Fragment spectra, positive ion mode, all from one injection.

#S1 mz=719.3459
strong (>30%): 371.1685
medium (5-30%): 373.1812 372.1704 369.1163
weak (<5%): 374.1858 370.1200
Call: Ranked ion formulas (unconfirmed): C29H55N2O18+ 0.08. RT 0.7 min.

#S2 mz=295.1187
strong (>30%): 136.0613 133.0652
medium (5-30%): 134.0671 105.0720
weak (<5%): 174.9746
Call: Losses from the precursor: C6H10O5 to 133.0652. By mass alone: 136.0613 C5H6N5+. RT 1.1 min.

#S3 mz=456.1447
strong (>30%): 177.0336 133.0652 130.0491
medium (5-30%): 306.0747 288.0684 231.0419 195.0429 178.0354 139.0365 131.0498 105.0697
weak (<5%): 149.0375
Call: By mass alone: 130.0491 C5H8NO3+, 105.0697 C8H9+. RT 1.3 min.

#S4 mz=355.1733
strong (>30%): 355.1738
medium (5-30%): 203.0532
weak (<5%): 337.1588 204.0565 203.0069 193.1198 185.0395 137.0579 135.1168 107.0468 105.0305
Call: Ion formula probably C16H28NaO7+. RT 3.2 min.
Peak formulas, by exact mass: 105.0305: C5H6NaO+; 107.0468: C5H8NaO+; 135.1168: C10H15+; 137.0579: C6H10NaO2+; 193.1198: C10H18NaO2+ (loss of C6H10O5); 203.0532: C6H12NaO6+ (loss of C10H16O); 355.1738: C16H28NaO7+ precursor
Candidates for C16H28O7 [M+Na]+, with the chance of each: p-Menth-1-ene-4,6-diol 4-glucoside, CC1=CCC(OC2OC(CO)C(O)C(O)C2O)(C(C)C)CC1O, p=4%; CC(C)C1(OC2OC(CO)C(O)C(O)C2O)CC=C(CO)CC1, p=4%; 6Z-8-Hydroxygeraniol 8-O-glucoside, CC(=CCCC(C)=CCOC1OC(CO)C(O)C(O)C1O)CO, p=3%; not listed, p=89%

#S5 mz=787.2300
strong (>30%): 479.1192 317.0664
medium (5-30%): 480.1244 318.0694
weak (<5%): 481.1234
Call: The ion is C34H43O21+. RT 3.4 min.

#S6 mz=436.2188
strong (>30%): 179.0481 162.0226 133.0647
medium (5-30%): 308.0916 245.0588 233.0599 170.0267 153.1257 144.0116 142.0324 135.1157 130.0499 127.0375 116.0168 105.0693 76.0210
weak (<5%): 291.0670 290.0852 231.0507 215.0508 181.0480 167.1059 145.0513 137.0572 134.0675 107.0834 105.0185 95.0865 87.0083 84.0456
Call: By mass alone: 130.0499 C5H8NO3+, 105.0693 C8H9+. RT 3.4 min.

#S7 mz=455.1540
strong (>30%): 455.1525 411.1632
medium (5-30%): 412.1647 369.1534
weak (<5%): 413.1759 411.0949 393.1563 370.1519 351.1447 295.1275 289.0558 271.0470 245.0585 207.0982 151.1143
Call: Losses from the precursor: CO2 to 411.1632, C3H2O3 to 369.1534. RT 3.4 min.

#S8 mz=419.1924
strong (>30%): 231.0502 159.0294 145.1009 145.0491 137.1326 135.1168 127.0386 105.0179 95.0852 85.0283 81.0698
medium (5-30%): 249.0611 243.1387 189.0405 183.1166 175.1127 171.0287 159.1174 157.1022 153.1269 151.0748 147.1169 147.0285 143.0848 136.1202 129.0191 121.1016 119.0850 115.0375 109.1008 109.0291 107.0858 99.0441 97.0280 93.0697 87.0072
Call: Ion C19H31O10+, likely [M+H]+ of C19H30O10; structure open. RT 3.5 min.
Peak formulas, by exact mass: 81.0698: C6H9+; 85.0283: C4H5O2+; 87.0072: C3H3O3+; 93.0697: C7H9+; 95.0852: C7H11+; 97.0280: C5H5O2+; 99.0441: C5H7O2+; 105.0179: C3H5O4+; 107.0858: C8H11+; 109.0291: C6H5O2+; 109.1008: C8H13+; 119.0850: C9H11+; 121.1016: C9H13+; 127.0386: C6H7O3+; 135.1168: C10H15+; 137.1326: C10H17+; 143.0848: C11H11+; 145.0491: C6H9O4+; 145.1009: C11H13+; 147.0285: C5H7O5+; 147.1169: C11H15+; 151.0748: C9H11O2+; 153.1269: C10H17O+; 159.0294: C6H7O5+; 159.1174: C12H15+; 171.0287: C7H7O5+; 183.1166: C14H15+; 231.0502: C9H11O7+ (loss of C10H20O3); 249.0611: C9H13O8+ (loss of C10H18O2)
Candidates for C19H30O10 [M+H]+, with the chance of each: CC(C)C1=CC(OC2OC(COC(=O)CC(=O)O)C(O)C(O)C2O)C(C)(O)CC1, p=13%; CC(C)C1=C(OC2OC(COC(=O)CC(=O)O)C(O)C(O)C2O)CC(C)(O)CC1, p=5%; not listed, p=82%

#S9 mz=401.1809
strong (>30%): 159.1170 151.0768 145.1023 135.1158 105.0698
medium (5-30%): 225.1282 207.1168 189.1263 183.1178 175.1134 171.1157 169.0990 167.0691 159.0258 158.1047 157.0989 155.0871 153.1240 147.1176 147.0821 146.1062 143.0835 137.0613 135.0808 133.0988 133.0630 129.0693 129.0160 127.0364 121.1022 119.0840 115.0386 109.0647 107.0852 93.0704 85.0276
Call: Ion formula probably C19H29O9+. RT 3.5 min.

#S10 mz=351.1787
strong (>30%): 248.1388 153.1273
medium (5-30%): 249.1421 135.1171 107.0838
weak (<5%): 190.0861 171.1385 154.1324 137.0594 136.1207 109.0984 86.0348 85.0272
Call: By mass alone: 153.1273 C10H17O+, 135.1171 C10H15+. RT 3.7 min.

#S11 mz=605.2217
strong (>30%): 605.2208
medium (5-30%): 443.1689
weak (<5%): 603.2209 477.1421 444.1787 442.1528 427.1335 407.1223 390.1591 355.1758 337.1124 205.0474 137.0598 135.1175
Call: Ion formula probably C28H38NaO13+. RT 3.8 min.
Peak formulas, by exact mass: 135.1175: C10H15+; 137.0598: C8H9O2+; 205.0474: C9H10NaO4+; 337.1124: C13H21O10+; 355.1758: C18H27O7+; 443.1689: C24H27O8+ (loss of C4H11NaO5); 444.1787: C24H28O8+•; 605.2208: C28H38NaO13+ precursor
Candidates for C28H38O13 [M+Na]+, with the chance of each: Tortoside B (Manglieside E), COc1cc(C2OCC(Cc3cc(OC)c(OC4OC(CO)C(O)C(O)C4O)c(OC)c3)C2CO)cc(OC)c1O, p=13%; 5,5'-Dimethoxylariciresinol 4-O-glucoside, COc1cc(CC2COC(c3cc(OC)c(OC4OC(CO)C(O)C(O)C4O)c(OC)c3)C2CO)cc(OC)c1O, p=13%; COc1cc(C2CC(CO)C(Cc3cc(OC)c(OC4OC(CO)C(O)C(O)C4O)c(OC)c3)O2)cc(OC)c1O, p=8%; COc1cc(C2c3cc(OC)c(OC4OC(CO)C(O)C(O)C4O)c(OC)c3CC(CO)C2CO)cc(OC)c1O, p=4%; not listed, p=62%

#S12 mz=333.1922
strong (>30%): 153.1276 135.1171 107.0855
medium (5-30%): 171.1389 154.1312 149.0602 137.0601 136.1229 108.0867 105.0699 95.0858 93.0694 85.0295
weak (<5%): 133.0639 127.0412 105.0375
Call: Ion C16H29O7+, likely [M+H]+ of C16H28O7; structure open. Class: Prenol lipids. RT 3.8 min.
Peak formulas, by exact mass: 93.0694: C7H9+; 95.0858: C7H11+; 105.0699: C8H9+; 107.0855: C8H11+; 133.0639: C9H9O+; 135.1171: C10H15+ (loss of C6H14O7); 137.0601: C8H9O2+ (loss of C8H20O5); 149.0602: C9H9O2+ (loss of C7H20O5); 153.1276: C10H17O+ (loss of C6H12O6)

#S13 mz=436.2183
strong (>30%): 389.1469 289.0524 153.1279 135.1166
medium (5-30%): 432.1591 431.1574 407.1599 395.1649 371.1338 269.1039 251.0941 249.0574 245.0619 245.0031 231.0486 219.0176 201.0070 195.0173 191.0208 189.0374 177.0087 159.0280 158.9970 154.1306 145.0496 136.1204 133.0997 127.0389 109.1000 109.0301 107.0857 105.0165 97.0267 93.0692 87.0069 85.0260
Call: Ion C19H34NO10+, likely [M+NH4]+ of C19H30O10; structure open. RT 3.9 min.
Peak formulas, by exact mass: 87.0069: C3H3O3+; 93.0692: C7H9+; 107.0857: C8H11+; 109.1000: C8H13+; 127.0389: C6H7O3+; 135.1166: C10H15+; 145.0496: C6H9O4+; 153.1279: C10H17O+; 159.0280: C6H7O5+; 231.0486: C9H11O7+
Candidates for C19H30O10 [M+NH4]+, with the chance of each: CC(C)C1=C(OC2OC(COC(=O)CC(=O)O)C(O)C(O)C2O)CC(C)(O)CC1, p=10%; CC(C)C1=CC(OC2OC(COC(=O)CC(=O)O)C(O)C(O)C2O)C(C)(O)CC1, p=9%; not listed, p=81%

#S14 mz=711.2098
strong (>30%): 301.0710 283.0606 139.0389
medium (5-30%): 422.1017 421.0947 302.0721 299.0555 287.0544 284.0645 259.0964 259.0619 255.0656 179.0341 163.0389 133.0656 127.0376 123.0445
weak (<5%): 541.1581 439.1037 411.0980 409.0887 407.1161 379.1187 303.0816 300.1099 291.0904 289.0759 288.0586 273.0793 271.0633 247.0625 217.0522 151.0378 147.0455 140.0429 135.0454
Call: By mass alone: 139.0389 C7H7O3+, 123.0445 C7H7O2+. RT 4.0 min.

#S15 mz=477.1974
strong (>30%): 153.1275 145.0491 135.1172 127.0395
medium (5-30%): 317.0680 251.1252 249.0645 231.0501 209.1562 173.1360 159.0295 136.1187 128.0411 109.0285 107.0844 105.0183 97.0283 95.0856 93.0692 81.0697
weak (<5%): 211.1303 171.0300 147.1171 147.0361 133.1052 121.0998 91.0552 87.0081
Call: Ion formula probably C21H33O12+. RT 4.1 min.
Peak formulas, by exact mass: 81.0697: C6H9+; 87.0081: C3H3O3+; 93.0692: C7H9+; 95.0856: C7H11+; 97.0283: C5H5O2+; 105.0183: C3H5O4+; 107.0844: C8H11+; 109.0285: C6H5O2+; 127.0395: C6H7O3+; 135.1172: C10H15+; 145.0491: C6H9O4+; 147.1171: C11H15+; 153.1275: C10H17O+; 159.0295: C6H7O5+; 231.0501: C9H11O7+

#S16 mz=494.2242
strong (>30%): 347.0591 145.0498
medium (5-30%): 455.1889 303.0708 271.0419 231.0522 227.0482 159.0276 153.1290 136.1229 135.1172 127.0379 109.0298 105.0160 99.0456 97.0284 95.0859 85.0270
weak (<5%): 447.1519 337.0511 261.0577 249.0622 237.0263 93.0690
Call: Ion formula probably C21H36NO12+. RT 4.1 min.
Peak formulas, by exact mass: 93.0690: C7H9+; 95.0859: C7H11+; 97.0284: C5H5O2+; 127.0379: C6H7O3+; 135.1172: C10H15+; 145.0498: C6H9O4+; 159.0276: C6H7O5+; 303.0708: C12H15O9+ (loss of C9H21NO3)

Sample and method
Source given for the study: food metagenome
Instrument: maXis
This injection: method: dilution 1x; material: galangal
Title: GFOP - subsets - Qemistree
Repository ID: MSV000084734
